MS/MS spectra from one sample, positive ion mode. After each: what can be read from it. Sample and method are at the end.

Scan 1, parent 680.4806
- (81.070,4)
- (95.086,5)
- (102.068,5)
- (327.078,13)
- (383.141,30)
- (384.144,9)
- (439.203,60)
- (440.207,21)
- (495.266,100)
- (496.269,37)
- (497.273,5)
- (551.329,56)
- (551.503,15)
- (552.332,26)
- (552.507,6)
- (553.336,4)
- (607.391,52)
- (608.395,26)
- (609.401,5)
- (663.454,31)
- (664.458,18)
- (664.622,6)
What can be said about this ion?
[M+NH4]+ of C42H63O4P, probably Tris(2,4-di-tert-butylphenyl)phosphate, CC(C)(C)c1ccc(OP(=O)(Oc2ccc(C(C)(C)C)cc2C(C)(C)C)Oc2ccc(C(C)(C)C)cc2C(C)(C)C)c(C(C)(C)C)c1. Likely class: Organic phosphoric acids and derivatives. (p = 0.84). Eluted at 362 s.
Annotated peaks: 81.070 = C6H9+; 95.086 = C7H11+; 327.078 = C18H16O4P+; 383.141 = C22H24O4P+; 439.203 = C26H32O4P+; 495.266 = C30H40O4P+ (loss of C12H27N); 551.329 = C34H48O4P+ (loss of C8H19N); 551.503 = C38H65NO+•; 607.391 = C38H56O4P+ (loss of C4H11N); 663.454 = C42H64O4P+ (loss of NH3)
Candidates for C42H63O4P [M+NH4]+, with the chance of each: Tris(2,4-di-tert-butylphenyl)phosphate, CC(C)(C)c1ccc(OP(=O)(Oc2ccc(C(C)(C)C)cc2C(C)(C)C)Oc2ccc(C(C)(C)C)cc2C(C)(C)C)c(C(C)(C)C)c1 (0.84); something else (0.16)

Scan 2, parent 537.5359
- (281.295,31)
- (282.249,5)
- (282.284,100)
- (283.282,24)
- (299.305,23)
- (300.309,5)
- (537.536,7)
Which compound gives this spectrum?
Tentative composition C34H69N2O2+. The call may need more than this one scan. Much of the strong signal is not assigned to this ion. Eluted at 362 s.

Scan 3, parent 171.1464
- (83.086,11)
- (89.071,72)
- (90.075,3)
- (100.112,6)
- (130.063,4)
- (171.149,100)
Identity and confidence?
C9H19N2O+; most likely C9H18N2O as [M+H]+. No structure assigned. (p = 0.89). Eluted at 363 s.
Annotated peaks: 83.086 = C6H11+ (loss of C3H8N2O); 89.071 = C3H9N2O+ (loss of C6H10); 100.112 = C6H14N+ (loss of C3H5NO); 171.149 = C9H19N2O+ (precursor)

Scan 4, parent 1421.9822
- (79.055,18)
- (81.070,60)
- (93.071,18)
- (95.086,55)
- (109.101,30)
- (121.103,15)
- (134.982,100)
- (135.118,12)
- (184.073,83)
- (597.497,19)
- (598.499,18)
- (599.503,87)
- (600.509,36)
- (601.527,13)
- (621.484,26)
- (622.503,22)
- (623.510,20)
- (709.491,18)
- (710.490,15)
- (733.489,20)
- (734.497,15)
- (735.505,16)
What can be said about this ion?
Low-mass fragments fit 109.101 C8H13+, 95.086 C7H11+, 93.071 C7H9+, 81.070 C6H9+, 79.055 C6H7+. Eluted at 364 s.

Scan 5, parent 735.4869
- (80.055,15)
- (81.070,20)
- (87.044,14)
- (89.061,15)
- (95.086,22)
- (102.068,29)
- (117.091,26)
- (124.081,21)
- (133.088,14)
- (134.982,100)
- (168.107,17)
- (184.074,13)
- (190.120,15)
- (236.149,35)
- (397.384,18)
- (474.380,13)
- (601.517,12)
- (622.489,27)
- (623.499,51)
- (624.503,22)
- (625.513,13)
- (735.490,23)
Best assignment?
Low-mass fragments fit 95.086 C7H11+, 89.061 C4H9O2+, 87.044 C4H7O2+, 81.070 C6H9+. Often a marker: 89.061 (polyethylene glycol unit); isomers are possible. Eluted at 364 s.

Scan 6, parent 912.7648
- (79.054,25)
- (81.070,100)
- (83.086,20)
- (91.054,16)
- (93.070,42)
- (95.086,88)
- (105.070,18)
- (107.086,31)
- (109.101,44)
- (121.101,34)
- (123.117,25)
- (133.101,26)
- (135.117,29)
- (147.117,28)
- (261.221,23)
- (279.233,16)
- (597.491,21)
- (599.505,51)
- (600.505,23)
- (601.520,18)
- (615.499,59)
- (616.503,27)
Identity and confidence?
Tentative composition C57H102NO7+. Eluted at 367 s.
Annotated peaks: 79.054 = C6H7+; 81.070 = C6H9+; 83.086 = C6H11+; 91.054 = C7H7+; 93.070 = C7H9+; 95.086 = C7H11+; 105.070 = C8H9+; 107.086 = C8H11+; 109.101 = C8H13+; 121.101 = C9H13+; 123.117 = C9H15+; 133.101 = C10H13+; 135.117 = C10H15+; 147.117 = C11H15+; 261.221 = C18H29O+; 279.233 = C18H31O2+; 597.491 = C39H65O4+; 599.505 = C39H67O4+; 601.520 = C39H69O4+; 615.499 = C39H67O5+

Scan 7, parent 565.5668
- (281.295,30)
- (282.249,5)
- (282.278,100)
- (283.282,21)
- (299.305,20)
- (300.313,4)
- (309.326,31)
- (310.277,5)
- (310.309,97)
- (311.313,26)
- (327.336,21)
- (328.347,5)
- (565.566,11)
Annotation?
Likely N-[2-(hexadecanoylamino)ethyl]octadecanamide, CCCCCCCCCCCCCCCCCC(=O)NCCNC(=O)CCCCCCCCCCCCCCC or a close isomer (C36H72N2O2, [M+H]+). Likely class: Fatty Acyls. (p = 0.73). Eluted at 369 s.
Annotated peaks: 281.295 = C18H37N2+; 282.278 = C18H36NO+; 299.305 = C18H39N2O+; 309.326 = C20H41N2+; 310.309 = C20H40NO+; 327.336 = C20H43N2O+; 565.566 = C36H73N2O2+ (precursor)
Candidates for C36H72N2O2 [M+H]+, with the chance of each: N-[2-(hexadecanoylamino)ethyl]octadecanamide, CCCCCCCCCCCCCCCCCC(=O)NCCNC(=O)CCCCCCCCCCCCCCC (0.73); something else (0.27)

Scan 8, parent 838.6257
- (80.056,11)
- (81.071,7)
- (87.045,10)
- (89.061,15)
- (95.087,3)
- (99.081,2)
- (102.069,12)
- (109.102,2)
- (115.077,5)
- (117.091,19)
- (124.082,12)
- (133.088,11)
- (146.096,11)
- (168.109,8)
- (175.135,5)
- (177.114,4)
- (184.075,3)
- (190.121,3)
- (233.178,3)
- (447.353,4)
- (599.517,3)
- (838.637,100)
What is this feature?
Tentative composition C42H89NNaO13+. Another ion of the same compound would help confirm this. Eluted at 370 s.

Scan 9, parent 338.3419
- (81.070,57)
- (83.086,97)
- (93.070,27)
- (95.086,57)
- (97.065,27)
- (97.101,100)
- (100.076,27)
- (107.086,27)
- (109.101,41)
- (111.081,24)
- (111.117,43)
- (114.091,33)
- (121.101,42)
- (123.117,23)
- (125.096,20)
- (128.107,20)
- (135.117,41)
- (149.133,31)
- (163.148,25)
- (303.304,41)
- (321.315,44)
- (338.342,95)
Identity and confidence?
C22H44NO+; most likely C22H43NO as [M+H]+. No structure assigned. Likely class: Fatty Acyls. (p = 0.98). Eluted at 371 s.
Annotated peaks: 81.070 = C6H9+; 83.086 = C6H11+; 93.070 = C7H9+; 95.086 = C7H11+; 97.065 = C6H9O+; 97.101 = C7H13+; 100.076 = C5H10NO+; 107.086 = C8H11+; 109.101 = C8H13+; 111.081 = C7H11O+; 111.117 = C8H15+; 114.091 = C6H12NO+; 121.101 = C9H13+; 123.117 = C9H15+; 125.096 = C8H13O+; 128.107 = C7H14NO+; 135.117 = C10H15+; 149.133 = C11H17+ (loss of C11H27NO); 163.148 = C12H19+ (loss of C10H25NO); 303.304 = C22H39+ (loss of H2O + NH3); 321.315 = C22H41O+ (loss of NH3); 338.342 = C22H44NO+ (precursor)

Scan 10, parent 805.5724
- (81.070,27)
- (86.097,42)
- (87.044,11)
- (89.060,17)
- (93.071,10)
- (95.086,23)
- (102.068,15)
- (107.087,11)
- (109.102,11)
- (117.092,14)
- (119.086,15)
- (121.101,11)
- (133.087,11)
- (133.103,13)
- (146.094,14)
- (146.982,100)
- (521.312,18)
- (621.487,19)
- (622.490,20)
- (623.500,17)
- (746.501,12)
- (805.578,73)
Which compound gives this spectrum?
Neutral losses: C3H9N to 746.501. Low-mass fragments fit 121.101 C9H13+, 119.086 C9H11+, 95.086 C7H11+, 93.071 C7H9+, 89.060 C4H9O2+, 87.044 C4H7O2+, 86.097 C5H12N+, 81.070 C6H9+. Often a marker: 89.060 (polyethylene glycol unit), 86.097 (leucine or isoleucine immonium); isomers are possible. Eluted at 372 s.

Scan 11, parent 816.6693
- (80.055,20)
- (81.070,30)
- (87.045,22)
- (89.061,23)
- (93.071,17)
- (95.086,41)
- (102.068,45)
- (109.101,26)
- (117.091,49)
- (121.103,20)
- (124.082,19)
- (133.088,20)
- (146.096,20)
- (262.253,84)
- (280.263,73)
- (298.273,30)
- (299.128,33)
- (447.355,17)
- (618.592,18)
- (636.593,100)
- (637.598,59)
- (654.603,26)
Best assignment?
Low-mass fragments fit 146.096 C10H12N+, 109.101 C8H13+, 95.086 C7H11+, 87.045 C4H7O2+, 81.070 C6H9+. Eluted at 373 s.

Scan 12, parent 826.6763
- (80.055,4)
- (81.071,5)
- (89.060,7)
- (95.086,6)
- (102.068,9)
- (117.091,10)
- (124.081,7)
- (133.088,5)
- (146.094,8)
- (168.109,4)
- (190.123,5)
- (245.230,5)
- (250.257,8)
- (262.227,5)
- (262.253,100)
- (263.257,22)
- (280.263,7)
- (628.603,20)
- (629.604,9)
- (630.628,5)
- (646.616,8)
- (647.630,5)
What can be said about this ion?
C48H92NO9+; most likely C48H91NO9 as [M+H]+. No structure assigned. (p = 0.94). Eluted at 376 s.
Annotated peaks: 81.071 = C6H9+; 95.086 = C7H11+; 117.091 = C6H13O2+; 190.123 = C12H16NO+; 262.253 = C18H32N+; 280.263 = C18H34NO+; 628.603 = C42H78NO2+ (loss of C6H14O7); 646.616 = C42H80NO3+ (loss of C6H12O6); 647.630 = C43H83O3+ (loss of C5H9NO6)

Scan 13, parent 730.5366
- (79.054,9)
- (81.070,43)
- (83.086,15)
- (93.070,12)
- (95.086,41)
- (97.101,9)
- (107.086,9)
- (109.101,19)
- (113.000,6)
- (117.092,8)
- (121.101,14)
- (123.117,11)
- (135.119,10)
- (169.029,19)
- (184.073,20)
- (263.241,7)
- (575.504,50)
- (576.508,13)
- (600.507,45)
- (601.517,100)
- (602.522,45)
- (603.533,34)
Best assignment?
C40H77NO8P+; most likely C40H76NO8P as [M+H]+. No structure assigned. Likely class: Glycerophospholipids. This scan alone may not settle the call. (p = 0.86). Eluted at 376 s.
Annotated peaks: 79.054 = C6H7+; 81.070 = C6H9+; 83.086 = C6H11+; 93.070 = C7H9+; 95.086 = C7H11+; 97.101 = C7H13+; 107.086 = C8H11+; 109.101 = C8H13+; 113.000 = CH6O4P+; 121.101 = C9H13+; 123.117 = C9H15+; 184.073 = C5H15NO4P+; 575.504 = C37H67O4+ (loss of C3H10NO4P); 601.517 = C39H69O4+ (loss of CH8NO4P); 603.533 = C39H71O4+ (loss of CH6NO4P)
Candidates for C40H76NO8P [M+H]+, with the chance of each: PE-NMe(18:2(9Z,12Z)/16:0), CCCCCC=CCC=CCCCCCCCC(=O)OCC(COP(=O)(O)OCCNC)OC(=O)CCCCCCCCCCCCCCC (0.09); PE-NMe(16:0/18:2(9Z,12Z)), CCCCCC=CCC=CCCCCCCCC(=O)OC(COC(=O)CCCCCCCCCCCCCCC)COP(=O)(O)OCCNC (0.05); something else (0.86)

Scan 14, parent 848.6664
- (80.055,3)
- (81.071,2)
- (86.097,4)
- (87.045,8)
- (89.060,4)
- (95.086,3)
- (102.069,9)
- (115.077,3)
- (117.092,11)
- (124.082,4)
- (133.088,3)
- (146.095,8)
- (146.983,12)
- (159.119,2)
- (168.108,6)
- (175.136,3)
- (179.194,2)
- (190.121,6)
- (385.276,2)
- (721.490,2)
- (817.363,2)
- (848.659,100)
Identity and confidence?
Low-mass fragments fit 95.086 C7H11+, 89.060 C4H9O2+, 87.045 C4H7O2+, 86.097 C5H12N+, 81.071 C6H9+. Often a marker: 89.060 (polyethylene glycol unit), 86.097 (leucine or isoleucine immonium); isomers are possible. Eluted at 377 s.

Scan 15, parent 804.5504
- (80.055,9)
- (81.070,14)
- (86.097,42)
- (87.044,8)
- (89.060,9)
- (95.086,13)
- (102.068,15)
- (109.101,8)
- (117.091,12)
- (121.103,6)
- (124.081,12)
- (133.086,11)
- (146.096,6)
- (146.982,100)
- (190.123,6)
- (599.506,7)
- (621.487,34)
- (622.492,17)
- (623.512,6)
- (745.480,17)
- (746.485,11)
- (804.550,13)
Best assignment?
Tentatively the lipid PC 36:4 (C44H80NO8P, [M+Na]+). (p = 0.57). Eluted at 379 s.
Annotated peaks: 81.070 = C6H9+; 86.097 = C5H12N+; 87.044 = C4H7O2+; 95.086 = C7H11+; 109.101 = C8H13+; 117.091 = C6H13O2+; 146.096 = C10H12N+; 146.982 = C2H5NaO4P+; 190.123 = C12H16NO+; 622.492 = C35H70NNaO4P+ (loss of C9H10O4); 745.480 = C41H71NaO8P+ (loss of C3H9N); 746.485 = C41H72NaO8P+•; 804.550 = C44H80NNaO8P+ (precursor)

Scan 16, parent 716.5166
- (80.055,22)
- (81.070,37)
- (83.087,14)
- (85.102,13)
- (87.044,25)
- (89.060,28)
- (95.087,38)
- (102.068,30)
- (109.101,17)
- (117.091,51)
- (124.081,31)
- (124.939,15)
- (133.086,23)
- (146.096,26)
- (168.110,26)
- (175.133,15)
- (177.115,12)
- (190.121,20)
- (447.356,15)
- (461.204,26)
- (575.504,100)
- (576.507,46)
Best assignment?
Low-mass fragments fit 146.096 C10H12N+, 109.101 C8H13+, 89.060 C4H9O2+, 87.044 C4H7O2+, 85.102 C6H13+, 81.070 C6H9+. Often a marker: 89.060 (polyethylene glycol unit); isomers are possible. Eluted at 382 s.

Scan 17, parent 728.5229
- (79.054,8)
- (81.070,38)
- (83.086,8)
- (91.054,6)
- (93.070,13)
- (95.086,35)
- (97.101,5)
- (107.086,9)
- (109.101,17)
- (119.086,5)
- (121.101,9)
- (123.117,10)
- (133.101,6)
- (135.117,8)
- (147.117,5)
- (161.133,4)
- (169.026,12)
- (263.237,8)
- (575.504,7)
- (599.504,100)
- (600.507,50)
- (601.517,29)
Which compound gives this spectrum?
Tentative composition C40H75NO8P+. (p = 0.79). Eluted at 382 s.
Annotated peaks: 79.054 = C6H7+; 81.070 = C6H9+; 83.086 = C6H11+; 91.054 = C7H7+; 93.070 = C7H9+; 95.086 = C7H11+; 97.101 = C7H13+; 107.086 = C8H11+; 109.101 = C8H13+; 119.086 = C9H11+; 121.101 = C9H13+; 123.117 = C9H15+; 133.101 = C10H13+; 135.117 = C10H15+; 147.117 = C11H15+; 161.133 = C12H17+; 169.026 = C4H10O5P+; 263.237 = C18H31O+; 575.504 = C37H67O4+ (loss of C3H8NO4P); 599.504 = C39H67O4+ (loss of CH8NO4P); 601.517 = C39H69O4+ (loss of CH6NO4P)

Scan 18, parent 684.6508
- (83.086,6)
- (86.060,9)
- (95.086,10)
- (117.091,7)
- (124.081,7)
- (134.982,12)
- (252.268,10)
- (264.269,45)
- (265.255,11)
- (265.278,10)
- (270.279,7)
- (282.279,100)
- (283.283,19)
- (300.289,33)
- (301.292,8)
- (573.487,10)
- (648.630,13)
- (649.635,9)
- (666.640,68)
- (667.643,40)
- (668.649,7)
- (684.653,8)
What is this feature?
C42H86NO5+; most likely C42H85NO5 as [M+H]+. No structure assigned. (p = 0.99). Eluted at 388 s.
Annotated peaks: 83.086 = C6H11+; 86.060 = C4H8NO+; 95.086 = C7H11+; 117.091 = C6H13O2+; 252.268 = C17H34N+; 264.269 = C18H34N+; 270.279 = C17H36NO+; 282.279 = C18H36NO+; 300.289 = C18H38NO2+; 648.630 = C42H82NO3+ (loss of 2 H2O); 666.640 = C42H84NO4+ (loss of H2O); 684.653 = C42H86NO5+ (precursor)

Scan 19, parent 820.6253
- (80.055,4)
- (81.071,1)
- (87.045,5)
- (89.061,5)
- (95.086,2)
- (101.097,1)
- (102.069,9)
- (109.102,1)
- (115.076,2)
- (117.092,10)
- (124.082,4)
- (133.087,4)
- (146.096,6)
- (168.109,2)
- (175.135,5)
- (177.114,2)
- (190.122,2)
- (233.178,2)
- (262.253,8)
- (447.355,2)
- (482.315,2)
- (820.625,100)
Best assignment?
Tentative composition C48H87NO7P+. This scan alone may not settle the call. Eluted at 389 s.

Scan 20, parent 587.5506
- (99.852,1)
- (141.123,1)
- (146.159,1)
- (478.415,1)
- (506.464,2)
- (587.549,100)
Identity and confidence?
The ion is C36H72N2NaO2+. Another ion of the same compound would help confirm this. Eluted at 389 s.

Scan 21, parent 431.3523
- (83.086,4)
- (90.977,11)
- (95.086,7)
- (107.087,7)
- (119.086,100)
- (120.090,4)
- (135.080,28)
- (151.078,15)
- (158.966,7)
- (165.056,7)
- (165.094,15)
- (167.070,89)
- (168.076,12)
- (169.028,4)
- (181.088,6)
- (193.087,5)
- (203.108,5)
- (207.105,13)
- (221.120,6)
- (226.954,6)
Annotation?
Tentative composition C28H47O3+. This scan alone may not settle the call. (p = 0.76). Eluted at 393 s.
Annotated peaks: 83.086 = C6H11+; 95.086 = C7H11+; 119.086 = C9H11+; 135.080 = C9H11O+; 167.070 = C9H11O3+; 203.108 = C13H15O2+
Candidates for C28H46O3 [M+H]+, with the chance of each: CC(=CCC1=C(O)C(C)=C(C)C(=O)C1=O)CCCC(C)CCCC(C)CCCC(C)C (0.10); CC1=C(C)C2=C(CCC(C)(CCCC(C)CCCC(C)CCCC(C)C)O2)C(=O)C1=O (0.09); something else (0.81)

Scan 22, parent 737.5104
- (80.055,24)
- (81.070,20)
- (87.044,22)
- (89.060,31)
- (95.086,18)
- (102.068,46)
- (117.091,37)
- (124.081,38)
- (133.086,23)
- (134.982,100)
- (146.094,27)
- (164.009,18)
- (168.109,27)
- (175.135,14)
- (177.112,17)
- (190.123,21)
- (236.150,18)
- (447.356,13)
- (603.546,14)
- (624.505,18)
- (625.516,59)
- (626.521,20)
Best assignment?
Tentative composition C40H75NaO8P+. Another ion of the same compound would help confirm this. (p = 0.73). Eluted at 395 s.
Annotated peaks: 81.070 = C6H9+; 87.044 = C4H7O2+; 95.086 = C7H11+; 117.091 = C6H13O2+; 134.982 = CH5NaO4P+; 164.009 = C6H5NaO4+•

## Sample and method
Species: Zea mays with Bacillus subtilis
Instrument: Q-Exactive
Preparation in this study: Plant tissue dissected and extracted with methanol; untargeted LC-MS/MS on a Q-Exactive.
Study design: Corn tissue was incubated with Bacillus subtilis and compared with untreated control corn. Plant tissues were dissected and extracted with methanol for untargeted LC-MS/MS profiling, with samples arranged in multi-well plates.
Treatment: Bacillus subtilis inoculation
Material: corn plant tissue
Extract: methanol
Dataset: Corn-Bacillus Interaction V
Repository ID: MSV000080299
